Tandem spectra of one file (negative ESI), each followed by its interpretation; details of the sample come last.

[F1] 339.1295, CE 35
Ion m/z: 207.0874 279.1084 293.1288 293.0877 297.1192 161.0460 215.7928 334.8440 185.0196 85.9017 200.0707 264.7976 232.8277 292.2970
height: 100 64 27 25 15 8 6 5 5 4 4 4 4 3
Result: Best ion formula, uncertain: C13H23O10-. Confidence 0.85. tR 24.9 min.
Peaks:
161.0460 = C6H9O5- (C7H14O5 lost)
207.0874 = C8H15O6- (C5H8O4 lost)
279.1084 = C11H19O8- (C2H4O2 lost)
293.0877 = C11H17O9- (C2H6O lost)
297.1192 = C11H21O9- (C2H2O lost)

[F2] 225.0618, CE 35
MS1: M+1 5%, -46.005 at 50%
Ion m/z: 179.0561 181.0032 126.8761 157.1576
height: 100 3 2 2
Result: Best ion formula, uncertain: C7H13O8-. Confidence 0.89. tR 25.0 min.
Peaks:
179.0561 = C6H11O6- (CH2O2 lost)

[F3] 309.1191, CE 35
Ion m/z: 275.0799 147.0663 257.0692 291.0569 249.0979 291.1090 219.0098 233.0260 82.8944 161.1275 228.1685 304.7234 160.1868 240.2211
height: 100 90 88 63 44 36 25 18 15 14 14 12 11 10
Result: Best ion formula, uncertain: C12H21O9-. tR 25.2 min.

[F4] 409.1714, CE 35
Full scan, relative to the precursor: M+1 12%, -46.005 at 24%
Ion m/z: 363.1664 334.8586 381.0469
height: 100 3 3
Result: Best ion formula, uncertain: C17H29O11-. Confidence 0.82. tR 25.3 min.
Peaks:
363.1664 = C16H27O9- (CH2O2 lost)

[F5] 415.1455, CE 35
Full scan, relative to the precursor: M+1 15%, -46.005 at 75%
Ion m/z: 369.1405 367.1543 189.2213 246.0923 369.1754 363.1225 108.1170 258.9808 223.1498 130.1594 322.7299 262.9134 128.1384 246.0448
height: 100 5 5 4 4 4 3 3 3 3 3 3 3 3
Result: Best ion formula, uncertain: C15H27O13-. Another ion of the same compound would help confirm this. Confidence 0.82. tR 25.5 min.
Peaks:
369.1405 = C14H25O11- (CH2O2 lost)

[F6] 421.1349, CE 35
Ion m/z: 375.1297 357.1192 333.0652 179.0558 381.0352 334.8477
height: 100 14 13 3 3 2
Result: Mass differences fit CH2O2 to 375.1297, CH2O2 + H2O to 357.1192. Tentative formulas, best first: C17H25O12- (41% of fragment height). Under C17H25O12-: assigned ions: 375.1297 C16H23O10-, 357.1192 C16H21O9-. tR 25.8 min.

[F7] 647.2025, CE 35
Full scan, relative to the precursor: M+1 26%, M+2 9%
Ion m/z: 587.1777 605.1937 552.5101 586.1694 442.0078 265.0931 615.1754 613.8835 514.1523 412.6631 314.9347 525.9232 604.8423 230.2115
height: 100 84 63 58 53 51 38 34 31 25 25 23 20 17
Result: Mass differences fit CH4O to 615.1754, C2H2O to 605.1937. tR 26.0 min.

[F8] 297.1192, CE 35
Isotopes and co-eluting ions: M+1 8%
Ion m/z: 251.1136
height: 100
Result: Best ion formula, uncertain: C11H21O9-. Confidence 0.67. tR 26.1 min.
Peaks:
251.1136 = C10H19O7- (CH2O2 lost)

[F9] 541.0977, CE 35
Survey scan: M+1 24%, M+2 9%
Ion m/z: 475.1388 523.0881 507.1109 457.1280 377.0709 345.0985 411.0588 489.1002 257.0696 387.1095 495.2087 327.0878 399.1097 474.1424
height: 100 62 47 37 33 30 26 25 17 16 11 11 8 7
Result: Mass differences fit H2O to 523.0881, H2S to 507.1109. tR 26.2 min.

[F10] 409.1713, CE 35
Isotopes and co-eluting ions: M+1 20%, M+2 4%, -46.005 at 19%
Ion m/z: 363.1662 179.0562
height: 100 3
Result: The ion is C17H29O11-. Confidence 0.99. tR 26.3 min.
Peaks:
363.1662 = C16H27O9- (CH2O2 lost)

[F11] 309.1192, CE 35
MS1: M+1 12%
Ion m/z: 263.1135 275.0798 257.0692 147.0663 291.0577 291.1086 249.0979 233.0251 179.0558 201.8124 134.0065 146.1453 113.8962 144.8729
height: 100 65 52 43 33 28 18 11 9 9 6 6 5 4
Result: Best ion formula, uncertain: C12H21O9-. Confidence 0.81. tR 26.4 min.
Peaks:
147.0663 = C6H11O4- (C6H10O5 lost)
179.0558 = C6H11O6- (C6H10O3 lost)
249.0979 = C10H17O7- (C2H4O2 lost)
263.1135 = C11H19O7- (CH2O2 lost)
291.1086 = C12H19O8- (H2O lost)

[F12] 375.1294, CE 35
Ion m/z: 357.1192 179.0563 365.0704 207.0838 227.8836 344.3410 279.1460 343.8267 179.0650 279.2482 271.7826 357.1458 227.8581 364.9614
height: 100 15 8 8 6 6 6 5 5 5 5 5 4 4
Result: Best ion formula, uncertain: C16H23O10-. Confidence 0.77. tR 26.4 min.
Peaks:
179.0563 = C6H11O6- (C10H12O4 lost)
357.1192 = C16H21O9- (H2O lost)

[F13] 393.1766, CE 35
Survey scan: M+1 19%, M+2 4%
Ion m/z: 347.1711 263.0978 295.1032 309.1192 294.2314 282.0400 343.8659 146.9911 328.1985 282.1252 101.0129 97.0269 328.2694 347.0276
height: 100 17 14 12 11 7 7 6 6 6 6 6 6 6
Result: Best ion formula, uncertain: C17H29O10-. Confidence 0.80. tR 26.6 min.
Peaks:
295.1032 = C11H19O9- (C6H10O lost)
309.1192 = C12H21O9- (C5H8O lost)
347.1711 = C16H27O8- (CH2O2 lost)

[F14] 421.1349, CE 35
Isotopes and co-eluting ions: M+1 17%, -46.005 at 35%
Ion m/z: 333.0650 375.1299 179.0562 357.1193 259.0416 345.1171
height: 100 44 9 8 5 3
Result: The ion is C17H25O12-. Some main peaks are unassigned, so the spectrum may be mixed. tR 26.6 min.

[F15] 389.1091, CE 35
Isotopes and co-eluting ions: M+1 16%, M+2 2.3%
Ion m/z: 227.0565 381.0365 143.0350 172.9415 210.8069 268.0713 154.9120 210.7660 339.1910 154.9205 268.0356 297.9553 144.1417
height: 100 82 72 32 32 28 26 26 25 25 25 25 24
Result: Best ion formula, uncertain: C16H21O11-. Some main peaks are unassigned, so the spectrum may be mixed. tR 26.8 min.

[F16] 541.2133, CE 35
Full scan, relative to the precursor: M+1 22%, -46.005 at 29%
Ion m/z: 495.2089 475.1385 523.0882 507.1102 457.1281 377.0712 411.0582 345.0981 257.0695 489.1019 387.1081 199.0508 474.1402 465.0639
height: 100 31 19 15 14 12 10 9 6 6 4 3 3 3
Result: Best ion formula, uncertain: C22H37O15-. Some main peaks are unassigned, so the spectrum may be mixed. tR 26.9 min.

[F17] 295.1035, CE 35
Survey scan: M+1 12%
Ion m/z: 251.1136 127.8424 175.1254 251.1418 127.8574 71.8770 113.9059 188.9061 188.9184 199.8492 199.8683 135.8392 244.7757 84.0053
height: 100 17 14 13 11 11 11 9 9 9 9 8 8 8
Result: Mass differences fit CO2 to 251.1136. Tentative formulas, best first: C11H19O9- (15% of fragment height). tR 26.9 min.

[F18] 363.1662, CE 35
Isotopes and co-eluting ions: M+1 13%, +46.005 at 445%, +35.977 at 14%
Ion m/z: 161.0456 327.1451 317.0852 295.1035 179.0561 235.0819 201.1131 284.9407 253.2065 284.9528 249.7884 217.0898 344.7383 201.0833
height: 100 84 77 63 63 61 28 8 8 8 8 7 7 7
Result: Best ion formula, uncertain: C16H27O9-. Confidence 0.73. tR 27.1 min.
Peaks:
161.0456 = C6H9O5-
179.0561 = C6H11O6- (C10H16O3 lost)
201.1131 = C10H17O4- (C6H10O5 lost)
235.0819 = C9H15O7- (C7H12O2 lost)
295.1035 = C11H19O9- (C5H8 lost)
327.1451 = C16H23O7- (2 H2O lost)

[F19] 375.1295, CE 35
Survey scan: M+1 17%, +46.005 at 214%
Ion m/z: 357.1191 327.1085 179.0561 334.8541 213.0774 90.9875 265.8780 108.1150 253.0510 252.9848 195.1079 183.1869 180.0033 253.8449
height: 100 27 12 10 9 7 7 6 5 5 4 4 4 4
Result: [M-H]- of C16H24O10; a weak lead is CC12CC3(O)OC(O1)C1(CO)C3CC21OC1OC(CO)C(O)C(O)C1O or something close to it. Confidence 0.51. tR 27.3 min.
Chance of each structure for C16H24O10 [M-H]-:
CC12CC3(O)OC(O1)C1(CO)C3CC21OC1OC(CO)C(O)C(O)C1O, p=51%
something else, p=49%
Peaks:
179.0561 = C6H11O6- (C10H12O4 lost)
213.0774 = C10H13O5- (C6H10O5 lost)
327.1085 = C15H19O8- (CH4O2 lost)
357.1191 = C16H21O9- (H2O lost)

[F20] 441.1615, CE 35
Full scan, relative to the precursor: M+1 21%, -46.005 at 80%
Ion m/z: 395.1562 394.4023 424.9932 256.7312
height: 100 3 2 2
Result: Best ion formula, uncertain: C17H29O13-. Confidence 0.71. tR 27.5 min.
Peaks:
395.1562 = C16H27O11- (CH2O2 lost)

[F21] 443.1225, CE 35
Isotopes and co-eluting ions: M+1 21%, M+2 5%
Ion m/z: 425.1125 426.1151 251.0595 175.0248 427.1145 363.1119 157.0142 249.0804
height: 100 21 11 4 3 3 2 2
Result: Mass differences fit H2O to 425.1125. Tentative formulas, best first: C19H24ClN2O8- (79% of fragment height). tR 27.8 min.

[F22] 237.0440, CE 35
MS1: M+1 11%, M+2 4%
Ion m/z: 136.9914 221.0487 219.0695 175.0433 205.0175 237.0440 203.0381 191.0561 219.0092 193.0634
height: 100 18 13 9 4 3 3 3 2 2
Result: Tentative formulas, best first: C8H13O6S- (70% of fragment height). If right, neutral C8H14O6S, [M-H]-. Under C8H13O6S-: peaks explained: 205.0175 C7H9O5S-, 175.0433 C7H11O3S-, 136.9914 C3H5O4S-. tR 27.9 min.

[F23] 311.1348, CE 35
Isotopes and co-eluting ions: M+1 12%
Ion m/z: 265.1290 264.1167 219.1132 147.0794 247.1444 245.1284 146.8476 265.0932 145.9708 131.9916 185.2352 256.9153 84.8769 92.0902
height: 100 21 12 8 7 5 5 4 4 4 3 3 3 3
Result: Best ion formula, uncertain: C12H23O9-. Confidence 0.78. tR 28.5 min.
Peaks:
265.1290 = C11H21O7- (CH2O2 lost)

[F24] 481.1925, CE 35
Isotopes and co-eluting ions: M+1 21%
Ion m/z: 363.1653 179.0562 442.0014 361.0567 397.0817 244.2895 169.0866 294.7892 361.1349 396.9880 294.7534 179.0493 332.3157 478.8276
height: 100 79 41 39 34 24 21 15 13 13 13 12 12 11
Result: Best ion formula, uncertain: C20H33O13-. Confidence 0.80. tR 28.7 min.
Peaks:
169.0866 = C9H13O3-
179.0493 = C13H7O-
179.0562 = C6H11O6-
361.1349 = C12H25O12- (C8H8O lost)
363.1653 = C16H27O9- (C4H6O4 lost)

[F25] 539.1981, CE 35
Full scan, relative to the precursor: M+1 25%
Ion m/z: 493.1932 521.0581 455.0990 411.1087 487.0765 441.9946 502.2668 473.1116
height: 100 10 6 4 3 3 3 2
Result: Mass differences fit CH2O2 to 493.1932. Tentative formulas, best first: C22H35O15- (29% of fragment height); C35H27N2O4- (29% of fragment height). tR 28.7 min.

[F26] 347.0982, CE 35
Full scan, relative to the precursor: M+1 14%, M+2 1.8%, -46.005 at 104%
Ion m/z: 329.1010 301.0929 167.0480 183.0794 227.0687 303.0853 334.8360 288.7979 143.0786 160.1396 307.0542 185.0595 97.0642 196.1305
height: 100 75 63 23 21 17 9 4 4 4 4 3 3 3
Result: The ion is C14H19O10-. Another ion of the same compound would help confirm this. Some main peaks are unassigned, so the spectrum may be mixed. tR 29.3 min.

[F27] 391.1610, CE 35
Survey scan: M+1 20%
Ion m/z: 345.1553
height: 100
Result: Best ion formula, uncertain: C17H27O10-. Confidence 0.52. tR 29.4 min.
Peaks:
345.1553 = C16H25O8- (CH2O2 lost)

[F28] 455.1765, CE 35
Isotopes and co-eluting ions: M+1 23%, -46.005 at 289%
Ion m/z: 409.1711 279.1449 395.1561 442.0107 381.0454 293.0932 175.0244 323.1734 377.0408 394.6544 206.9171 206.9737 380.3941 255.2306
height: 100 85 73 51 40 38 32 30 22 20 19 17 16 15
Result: Best ion formula, uncertain: C18H31O13-. Some main peaks are unassigned, so the spectrum may be mixed. tR 29.5 min.

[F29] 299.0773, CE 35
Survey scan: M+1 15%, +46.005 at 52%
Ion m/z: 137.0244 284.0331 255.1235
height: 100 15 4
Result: C13H15O8-; most likely C13H16O8 as [M-H]-. No structure assigned. Confidence 0.82. tR 29.6 min.
Peaks:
137.0244 = C7H5O3- (C6H10O5 lost)

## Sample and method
Listed for the study as a whole: Petroselinum crispum, blank sample
Mass spectrometer: LTQ-FT (Thermo Fisher Scientific)
Sample metadata: treatment: greenhouse grown, 15N labeled; cultivar: Paramount; organism: Petroselinum crispum
Project: LC-MS analysis of parsley
